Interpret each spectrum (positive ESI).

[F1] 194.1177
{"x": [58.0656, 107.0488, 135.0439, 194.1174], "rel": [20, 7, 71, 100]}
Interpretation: Precursor loses C3H9N to 135.0439. Assigned ions: 135.0439 C8H7O2+, 107.0488 C7H7O+, 58.0656 C3H8N+. Tentatively (4-carboxyphenyl)methyl-trimethylazanium, C[N+](C)(C)Cc1ccc(C(=O)O)cc1 (C11H16NO2, [M]+). (p = 0.58). It comes off at 35 s.
Candidates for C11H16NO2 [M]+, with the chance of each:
- (4-carboxyphenyl)methyl-trimethylazanium, C[N+](C)(C)Cc1ccc(C(=O)O)cc1 (0.58)
- (3-carboxyphenyl)methyl-trimethylazanium, C[N+](C)(C)Cc1cccc(C(=O)O)c1 (0.06)
- not listed (0.36)

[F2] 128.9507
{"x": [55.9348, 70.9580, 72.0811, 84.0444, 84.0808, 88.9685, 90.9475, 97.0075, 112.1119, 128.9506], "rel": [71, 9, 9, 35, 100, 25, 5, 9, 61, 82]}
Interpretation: Unknown. It comes off at 29 s.

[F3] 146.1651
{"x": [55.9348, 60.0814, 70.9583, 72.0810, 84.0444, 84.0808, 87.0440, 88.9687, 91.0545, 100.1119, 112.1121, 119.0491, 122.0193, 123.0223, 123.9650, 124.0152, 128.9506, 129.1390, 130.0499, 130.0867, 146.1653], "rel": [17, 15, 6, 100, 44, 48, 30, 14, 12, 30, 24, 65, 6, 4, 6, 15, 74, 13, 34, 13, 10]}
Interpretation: Precursor loses NH3 to 129.1390. Main product ions: 129.1390 C7H17N2+, 100.1119 C6H14N+, 72.0810 C4H10N+, 60.0814 C3H10N+. Likely spermidine, NCCCCNCCCN (C7H19N3, [M+H]+). Much of the strong signal is not assigned to this ion. It comes off at 27 s.

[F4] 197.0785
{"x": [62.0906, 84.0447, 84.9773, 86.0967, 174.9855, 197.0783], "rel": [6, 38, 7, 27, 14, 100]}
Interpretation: Unknown. It comes off at 36 s.

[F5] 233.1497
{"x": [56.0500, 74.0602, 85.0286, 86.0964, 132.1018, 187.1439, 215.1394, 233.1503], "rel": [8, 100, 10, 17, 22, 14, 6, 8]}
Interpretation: Precursor loses CH2O2 to 187.1439. Main product ions: 132.1018 C6H14NO2+, 74.0602 C3H8NO+. Likely formula C10H20N2O4 ([M+H]+, ion C10H21N2O4+). Likely class: Carboxylic acids and derivatives. (p = 0.99). It comes off at 36 s.
Candidates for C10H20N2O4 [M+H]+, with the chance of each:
- Threonylleucine, CC(C)CC(NC(=O)C(N)C(C)O)C(=O)O (0.30)
- Thr-Ile, CCC(C)C(NC(=O)C(N)C(C)O)C(=O)O (0.10)
- not listed (0.60)

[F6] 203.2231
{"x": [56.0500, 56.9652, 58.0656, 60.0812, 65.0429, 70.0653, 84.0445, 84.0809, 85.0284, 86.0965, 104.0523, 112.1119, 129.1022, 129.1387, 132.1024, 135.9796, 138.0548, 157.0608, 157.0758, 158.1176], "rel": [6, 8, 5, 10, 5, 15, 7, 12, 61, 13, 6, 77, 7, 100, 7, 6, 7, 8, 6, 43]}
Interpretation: Peaks explained: 129.1387 C7H17N2+, 86.0965 C5H12N+, 84.0809 C5H10N+, 70.0653 C4H8N+, 60.0812 C3H10N+, 56.0500 C3H6N+. Spermine, NCCCNCCCCNCCCN; C10H26N4, [M+H]+. No standard was run. Much of the strong signal is not assigned to this ion. It comes off at 30 s.

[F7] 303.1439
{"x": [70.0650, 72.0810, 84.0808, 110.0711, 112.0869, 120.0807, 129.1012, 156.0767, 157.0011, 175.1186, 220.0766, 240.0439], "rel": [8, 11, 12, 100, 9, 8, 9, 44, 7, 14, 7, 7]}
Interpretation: Best ion formula, uncertain: C15H19N4O3+. This scan alone may not settle the call. (p = 0.69). It comes off at 26 s.

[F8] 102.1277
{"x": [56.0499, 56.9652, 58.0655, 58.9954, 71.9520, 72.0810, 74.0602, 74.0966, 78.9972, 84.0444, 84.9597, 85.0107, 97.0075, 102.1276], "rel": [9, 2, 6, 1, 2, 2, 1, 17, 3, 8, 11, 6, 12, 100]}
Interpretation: Precursor loses C2H4 to 74.0966. Main product ions: 74.0966 C4H12N+, 72.0810 C4H10N+, 58.0655 C3H8N+. Likely Triethylamine, CCN(CC)CC (C6H15N, [M+H]+). It comes off at 26 s.

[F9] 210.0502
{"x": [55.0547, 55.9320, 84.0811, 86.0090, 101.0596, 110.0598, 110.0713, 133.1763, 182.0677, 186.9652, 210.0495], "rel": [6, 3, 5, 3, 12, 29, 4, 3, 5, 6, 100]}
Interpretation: Small ions: 110.0713 C5H8N3+, 110.0598 C6H8NO+, 55.0547 C4H7+. It comes off at 31 s.

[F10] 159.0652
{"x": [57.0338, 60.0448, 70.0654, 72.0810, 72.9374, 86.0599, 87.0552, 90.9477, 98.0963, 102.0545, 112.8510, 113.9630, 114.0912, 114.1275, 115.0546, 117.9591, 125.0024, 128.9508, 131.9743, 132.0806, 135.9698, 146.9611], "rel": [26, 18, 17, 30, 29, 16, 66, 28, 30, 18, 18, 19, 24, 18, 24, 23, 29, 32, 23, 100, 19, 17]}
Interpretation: Reads as inorganic or metal-containing ion. This scan alone may not settle the call. (p = 0.78). It comes off at 30 s.

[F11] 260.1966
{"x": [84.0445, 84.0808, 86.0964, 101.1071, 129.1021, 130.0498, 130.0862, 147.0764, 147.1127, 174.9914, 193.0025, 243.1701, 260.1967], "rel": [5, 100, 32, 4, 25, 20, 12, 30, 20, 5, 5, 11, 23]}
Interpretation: Precursor loses NH3 to 243.1701. Peaks explained: 147.1127 C6H15N2O2+, 147.0764 C5H11N2O3+, 130.0498 C5H8NO3+, 129.1021 C6H13N2O+, 86.0964 C5H12N+, 84.0808 C5H10N+. [M+H]+ of C12H25N3O3; probably H-Lys-Leu-OH, CC(C)CC(NC(=O)C(N)CCCCN)C(=O)O or a near isomer. (p = 0.76). It comes off at 21 s.
Candidates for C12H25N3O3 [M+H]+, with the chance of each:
- Lysyl-Isoleucine, CCC(C)C(NC(=O)C(N)CCCCN)C(=O)O (0.09)
- isoleucyl-lysine, CCC(C)C(N)C(=O)NC(CCCCN)C(=O)O (0.05)
- H-Lys-Leu-OH, CC(C)CC(NC(=O)C(N)CCCCN)C(=O)O (0.05)
- 6-amino-2-(2-aminohexanoylamino)hexanoic acid, CCCCC(N)C(=O)NC(CCCCN)C(=O)O (0.03)
- not listed (0.78)

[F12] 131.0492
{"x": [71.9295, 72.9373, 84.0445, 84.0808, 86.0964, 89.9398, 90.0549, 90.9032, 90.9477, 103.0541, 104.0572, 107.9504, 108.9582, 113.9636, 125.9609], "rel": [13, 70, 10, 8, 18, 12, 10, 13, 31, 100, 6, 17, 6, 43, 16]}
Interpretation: Precursor loses CO to 103.0541. Small ions: 103.0541 C8H7+, 84.0808 C5H10N+. It comes off at 31 s.

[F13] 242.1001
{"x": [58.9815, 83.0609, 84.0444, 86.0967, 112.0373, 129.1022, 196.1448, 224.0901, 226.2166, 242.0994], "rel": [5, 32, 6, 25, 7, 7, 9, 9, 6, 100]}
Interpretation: Precursor loses H2O to 224.0901. Assigned ions: 224.0901 C9H15NNaO4+, 112.0373 C3H7NNaO2+, 86.0967 C5H12N+. The ion is C9H17NNaO5+. It comes off at 32 s.

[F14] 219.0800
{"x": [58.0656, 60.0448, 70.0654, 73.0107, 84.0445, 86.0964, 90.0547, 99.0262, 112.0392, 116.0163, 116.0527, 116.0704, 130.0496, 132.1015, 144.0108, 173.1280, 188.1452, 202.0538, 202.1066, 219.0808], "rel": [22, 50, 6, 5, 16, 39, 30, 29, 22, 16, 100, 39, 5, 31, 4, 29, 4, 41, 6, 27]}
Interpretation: Precursor loses NH3 to 202.0538. Fragments: 202.0538 C8H12NO3S+, 116.0527 C5H10NS+, 86.0964 C5H12N+, 60.0448 C2H6NO+. Likely formula C8H14N2O3S ([M+H]+, ion C8H15N2O3S+). (p = 0.87). It comes off at 31 s.

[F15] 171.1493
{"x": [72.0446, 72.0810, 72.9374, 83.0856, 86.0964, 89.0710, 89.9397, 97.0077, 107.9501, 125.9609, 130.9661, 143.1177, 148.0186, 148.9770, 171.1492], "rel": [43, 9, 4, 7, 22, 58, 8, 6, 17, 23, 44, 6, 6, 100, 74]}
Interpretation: Assigned ions: 89.0710 C3H9N2O+, 86.0964 C5H12N+, 72.0446 C3H6NO+. Best ion formula, uncertain: C9H19N2O+. It comes off at 36 s.

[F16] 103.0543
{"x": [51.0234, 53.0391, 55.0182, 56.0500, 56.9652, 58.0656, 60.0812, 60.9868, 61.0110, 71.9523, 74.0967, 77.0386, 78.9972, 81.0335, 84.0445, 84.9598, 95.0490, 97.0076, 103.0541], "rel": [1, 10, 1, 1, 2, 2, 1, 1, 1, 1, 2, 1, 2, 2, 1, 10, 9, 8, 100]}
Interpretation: The ion is C8H7+. This scan alone may not settle the call. It comes off at 30 s.

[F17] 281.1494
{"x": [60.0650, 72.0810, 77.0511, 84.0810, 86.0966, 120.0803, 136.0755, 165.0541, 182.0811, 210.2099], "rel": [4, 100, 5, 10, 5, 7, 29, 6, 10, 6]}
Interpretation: Peaks explained: 182.0811 C9H12NO3+, 165.0541 C9H9O3+, 136.0755 C8H10NO+, 120.0803 C8H10N+, 84.0810 C5H10N+, 72.0810 C4H10N+. [M+H]+ of C14H20N2O4; probably Val-Tyr, CC(C)C(N)C(=O)NC(Cc1ccc(O)cc1)C(=O)O or a near isomer. (p = 0.86). It comes off at 34 s.
Candidates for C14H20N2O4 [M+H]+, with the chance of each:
- Val-Tyr, CC(C)C(N)C(=O)NC(Cc1ccc(O)cc1)C(=O)O (0.86)
- not listed (0.14)

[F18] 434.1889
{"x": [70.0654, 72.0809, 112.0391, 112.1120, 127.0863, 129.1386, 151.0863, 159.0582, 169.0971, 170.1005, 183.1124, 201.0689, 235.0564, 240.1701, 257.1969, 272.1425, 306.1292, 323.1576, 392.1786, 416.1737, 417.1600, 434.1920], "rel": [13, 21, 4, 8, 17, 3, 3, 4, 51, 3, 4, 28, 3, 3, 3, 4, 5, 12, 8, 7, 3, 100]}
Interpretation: Precursor loses C2H2O to 392.1786. Formula candidates: C25H28N3O2S+ (score 0.77, explains 79%). The first would be C25H27N3O2S as [M+H]+. Assuming C25H28N3O2S+: fragment formulas: 169.0971 C8H13N2O2+, 127.0863 C6H11N2O+, 72.0809 C4H10N+, 70.0654 C4H8N+. It comes off at 24 s.

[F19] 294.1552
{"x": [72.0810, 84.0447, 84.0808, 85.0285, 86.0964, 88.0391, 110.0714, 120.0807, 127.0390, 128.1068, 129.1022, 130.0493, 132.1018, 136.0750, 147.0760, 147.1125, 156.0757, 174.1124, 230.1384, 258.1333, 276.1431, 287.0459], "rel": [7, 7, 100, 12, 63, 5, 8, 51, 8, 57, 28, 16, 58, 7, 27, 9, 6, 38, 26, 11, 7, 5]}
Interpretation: Precursor loses 2 H2O to 258.1333, CH2O2 + H2O to 230.1384, C6H10O5 to 132.1018. Likely formula C12H23NO7 ([M+H]+, ion C12H24NO7+). This scan alone may not settle the call. (p = 0.79). It comes off at 27 s.
Candidates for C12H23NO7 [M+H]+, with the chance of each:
- CC(C)CC(NC(C=O)C(O)C(O)C(O)CO)C(=O)O (0.19)
- CC(C)CC(NCC(=O)C(O)C(O)C(O)CO)C(=O)O (0.13)
- CC(C)CC(N)C(=O)OCC(=O)C(O)C(O)C(O)CO (0.03)
- not listed (0.65)

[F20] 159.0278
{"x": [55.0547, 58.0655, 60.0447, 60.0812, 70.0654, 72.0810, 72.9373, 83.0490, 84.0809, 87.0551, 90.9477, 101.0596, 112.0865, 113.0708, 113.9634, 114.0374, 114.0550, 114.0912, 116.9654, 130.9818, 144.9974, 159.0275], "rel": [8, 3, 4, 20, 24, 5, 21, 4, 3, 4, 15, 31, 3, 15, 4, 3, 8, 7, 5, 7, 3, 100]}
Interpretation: Reads as inorganic or metal-containing ion. This scan alone may not settle the call. (p = 0.77). It comes off at 21 s.

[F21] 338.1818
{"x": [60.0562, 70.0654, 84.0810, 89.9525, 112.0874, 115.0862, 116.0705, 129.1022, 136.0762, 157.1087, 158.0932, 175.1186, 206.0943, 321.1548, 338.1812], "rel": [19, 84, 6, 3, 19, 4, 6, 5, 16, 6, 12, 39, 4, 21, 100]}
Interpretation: Precursor loses NH3 to 321.1548. Peaks explained: 321.1548 C15H21N4O4+, 175.1186 C6H15N4O2+, 70.0654 C4H8N+. Tentatively Arginyltyrosine, N=C(N)NCCCC(N)C(=O)NC(Cc1ccc(O)cc1)C(=O)O or a related isomer (C15H23N5O4, [M+H]+). (p = 0.51). It comes off at 22 s.
Candidates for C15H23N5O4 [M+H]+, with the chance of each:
- Arginyltyrosine, N=C(N)NCCCC(N)C(=O)NC(Cc1ccc(O)cc1)C(=O)O (0.25)
- Kyotorphin, N=C(N)NCCCC(NC(=O)C(N)Cc1ccc(O)cc1)C(=O)O (0.10)
- not listed (0.65)

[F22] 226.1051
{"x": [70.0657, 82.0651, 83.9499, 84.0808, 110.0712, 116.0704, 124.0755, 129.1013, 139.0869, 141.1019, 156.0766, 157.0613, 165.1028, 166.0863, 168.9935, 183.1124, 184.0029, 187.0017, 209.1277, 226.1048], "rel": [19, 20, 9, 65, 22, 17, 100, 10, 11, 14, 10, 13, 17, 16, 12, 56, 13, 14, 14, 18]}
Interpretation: Likely Acetylcarnitine, CC(=O)OC(CC(=O)O)C[N+](C)(C)C (C9H17NO4, [M+Na]+). This ion alone may not settle the call. (p = 0.86). It comes off at 20 s.

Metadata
Organism or sample type: Rattus
MS platform: Q Exactive
Preparation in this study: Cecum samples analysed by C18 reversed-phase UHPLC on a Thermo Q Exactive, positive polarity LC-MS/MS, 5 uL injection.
Material: cecum
Method: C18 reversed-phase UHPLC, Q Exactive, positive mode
Data set: SEED - Rat Cecum
Accession: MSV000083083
